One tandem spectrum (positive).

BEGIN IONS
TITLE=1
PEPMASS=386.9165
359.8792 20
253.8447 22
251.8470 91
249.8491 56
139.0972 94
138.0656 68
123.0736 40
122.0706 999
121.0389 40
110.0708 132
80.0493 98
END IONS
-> Small ions: 139.0972 C6H11N4+, 138.0656 C6H8N3O+, 122.0706 C6H8N3+, 110.0708 C5H8N3+, 80.0493 C5H6N+. Formula: undetermined. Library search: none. Retention time: 355 s.

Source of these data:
Organism or sample type: Agelas (sponge)
Study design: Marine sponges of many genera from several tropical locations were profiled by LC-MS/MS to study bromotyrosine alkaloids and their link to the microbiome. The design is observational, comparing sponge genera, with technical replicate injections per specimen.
Run details: setting: Solomon Islands; extract: dichloromethane-methanol (1:1); method: C18 reversed phase, positive ESI, Bruker ImpactII Qq-TOF; material: frozen sponge tissue
Title: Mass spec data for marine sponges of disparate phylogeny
Keywords: Marine sponge, Natural products
MassIVE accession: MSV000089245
